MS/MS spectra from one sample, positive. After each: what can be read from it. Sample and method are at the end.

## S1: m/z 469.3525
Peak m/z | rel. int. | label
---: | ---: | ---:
50.0373 | 36 | 
55.0549 | 108 | C4H7+
57.0705 | 341 | C4H9+
67.0548 | 87 | C5H7+
69.0705 | 227 | C5H9+
71.0860 | 65 | C5H11+
81.0701 | 89 | C6H9+
83.0856 | 999 | C6H11+
85.1012 | 59 | C6H13+
95.0860 | 299 | C7H11+
109.1015 | 207 | C8H13+
111.0808 | 307 | C7H11O+
123.1174 | 54 | C9H15+
139.0761 | 47 | C8H11O2+
140.0789 | 64 | 
141.1816 | 44 | 
150.9137 | 51 | 
157.0857 | 178 | C8H13O3+
175.0961 | 514 | C8H15O4+
184.8891 | 75 | 
213.1117 | 63 | C11H17O4+
414.2548 | 58 | 
Interpretation: Ion formula probably C27H49O6+. It comes off at 8.3 min.

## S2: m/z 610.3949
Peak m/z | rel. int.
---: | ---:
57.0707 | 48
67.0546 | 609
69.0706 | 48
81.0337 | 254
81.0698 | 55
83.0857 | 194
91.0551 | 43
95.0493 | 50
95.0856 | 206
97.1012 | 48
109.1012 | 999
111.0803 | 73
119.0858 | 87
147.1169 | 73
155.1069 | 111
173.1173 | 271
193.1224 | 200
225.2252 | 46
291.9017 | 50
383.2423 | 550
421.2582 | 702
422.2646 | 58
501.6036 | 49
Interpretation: Formula candidates: C33H56NO9+ 0.38. Small ions: 173.1173 C9H17O3+, 155.1069 C9H15O2+, 147.1169 C11H15+, 119.0858 C9H11+, 111.0803 C7H11O+, 109.1012 C8H13+, 95.0856 C7H11+, 95.0493 C6H7O+, 83.0857 C6H11+, 81.0698 C6H9+, 81.0337 C5H5O+, 67.0546 C5H7+. It comes off at 7.9 min.

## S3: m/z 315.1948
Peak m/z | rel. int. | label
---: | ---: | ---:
76.9889 | 54 | 
100.8899 | 52 | 
123.9643 | 59 | 
187.1118 | 999 | C13H15O+ loss of C7H12O2
188.1151 | 69 | 
193.0134 | 50 | 
199.1110 | 76 | C14H15O+ loss of C6H12O2
226.1065 | 63 | 
227.1452 | 63 | 
269.1894 | 133 | C19H25O+ loss of CH2O2
315.1952 | 558 | C20H27O3+ precursor
Interpretation: Ion formula probably C20H27O3+. This ion alone may not settle the call. It comes off at 8.5 min.

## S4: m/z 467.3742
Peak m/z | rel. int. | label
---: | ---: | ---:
54.0277 | 38 | 
56.9905 | 48 | 
57.0704 | 312 | C4H9+
67.0545 | 536 | C5H7+
69.0700 | 78 | C5H9+
71.0858 | 334 | C5H11+
81.0701 | 202 | C6H9+
83.0857 | 115 | C6H11+
85.1014 | 110 | C6H13+
89.0597 | 74 | 
95.0856 | 310 | C7H11+
97.1010 | 50 | C7H13+
109.1013 | 999 | C8H13+
125.9416 | 49 | 
173.1172 | 196 | C9H17O3+
427.8905 | 59 | 
467.3720 | 551 | C28H51O5+ precursor
Interpretation: Ion formula probably C28H51O5+. It comes off at 8.4 min.

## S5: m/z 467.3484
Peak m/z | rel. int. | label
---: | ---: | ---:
57.0704 | 303 | C4H9+
59.0689 | 44 | 
59.9797 | 46 | 
62.0866 | 45 | 
63.9001 | 40 | 
67.0546 | 645 | C5H7+
71.0859 | 330 | C5H11+
75.0511 | 48 | 
81.0703 | 281 | C6H9+
83.0858 | 127 | C6H11+
85.1012 | 100 | C6H13+
89.0593 | 51 | 
95.0856 | 431 | C7H11+
97.1012 | 82 | C7H13+
109.1013 | 999 | C8H13+
116.9789 | 56 | 
119.0860 | 59 | C9H11+
123.1167 | 71 | C9H15+
137.0965 | 81 | C9H13O+
155.1070 | 69 | C9H15O2+
173.1178 | 263 | C9H17O3+
177.1623 | 55 | 
183.8647 | 66 | 
338.0324 | 58 | 
Interpretation: Ion formula probably C29H48NaO3+. This ion alone may not settle the call. It comes off at 8.4 min.

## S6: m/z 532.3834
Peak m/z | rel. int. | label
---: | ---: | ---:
67.0547 | 405 | C5H7+
69.0703 | 113 | C5H9+
81.0700 | 729 | C6H9+
83.0858 | 236 | C6H11+
93.0698 | 85 | C7H9+
95.0856 | 999 | C7H11+
97.1013 | 274 | C7H13+
107.0854 | 232 | C8H11+
109.1011 | 534 | C8H13+
111.1168 | 77 | C8H15+
121.1012 | 245 | C9H13+
123.1167 | 281 | C9H15+
133.1010 | 97 | C10H13+
135.1170 | 106 | C10H15+
137.1328 | 78 | C10H17+
147.1165 | 81 | C11H15+
149.1320 | 112 | C11H17+
159.1172 | 77 | C12H15+
163.1122 | 101 | C11H15O+
165.1639 | 76 | C12H21+
173.1320 | 101 | C13H17+
195.1391 | 93 | 
317.2841 | 100 | 
335.2947 | 846 | C22H39O2+ loss of C6H15NO6
336.2968 | 113 | 
395.3148 | 677 | C24H43O4+ loss of C4H11NO4
455.3344 | 93 | 
491.3510 | 85 | 
Interpretation: [M+NH4]+ of C28H50O8; a weak lead is 8,9,13-triacetyloxydocosanoic acid, CCCCCCCCCC(CCCC(OC(C)=O)C(CCCCCCC(=O)O)OC(C)=O)OC(C)=O or something close to it. It comes off at 7.9 min.

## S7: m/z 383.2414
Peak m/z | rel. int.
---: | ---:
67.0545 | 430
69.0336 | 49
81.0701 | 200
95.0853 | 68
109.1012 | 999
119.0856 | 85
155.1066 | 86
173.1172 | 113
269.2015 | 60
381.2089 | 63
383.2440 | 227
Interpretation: Formula candidates: C21H35O6+ 0.69. Under C21H35O6+: fragment formulas: 173.1172 C9H17O3+, 155.1066 C9H15O2+, 119.0856 C9H11+, 109.1012 C8H13+, 95.0853 C7H11+, 81.0701 C6H9+, 69.0336 C4H5O+, 67.0545 C5H7+. It comes off at 7.8 min.

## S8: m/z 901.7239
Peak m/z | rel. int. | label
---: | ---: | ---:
55.0547 | 104 | C4H7+
67.0546 | 711 | C5H7+
69.0702 | 280 | C5H9+
79.0544 | 201 | C6H7+
81.0701 | 999 | C6H9+
83.0857 | 167 | C6H11+
91.0543 | 137 | C7H7+
93.0700 | 291 | C7H9+
95.0855 | 775 | C7H11+
97.1013 | 122 | C7H13+
105.0700 | 84 | C8H9+
107.0857 | 167 | C8H11+
109.1013 | 350 | C8H13+
119.0857 | 76 | C9H11+
121.1012 | 175 | C9H13+
123.1168 | 215 | C9H15+
133.1011 | 125 | C10H13+
135.1170 | 113 | C10H15+
137.1321 | 68 | C10H17+
147.1172 | 71 | C11H15+
149.1325 | 41 | C11H17+
161.1326 | 79 | C12H17+
163.1484 | 70 | C12H19+
263.2370 | 36 | 
303.2308 | 35 | 
599.5043 | 81 | C39H67O4+
621.4828 | 149 | C39H66NaO4+
901.7230 | 75 | C57H98NaO6+ precursor
Interpretation: Ion formula probably C57H98NaO6+. It comes off at 10.1 min.

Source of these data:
Instrument: Q Exactive
Preparation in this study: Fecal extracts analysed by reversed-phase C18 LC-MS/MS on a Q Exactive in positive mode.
Sample metadata: run type: medium control
Project: ONR Primary - Rat - fecal
Tags: ONR, Stool, metabolomics, sleep, GNPS
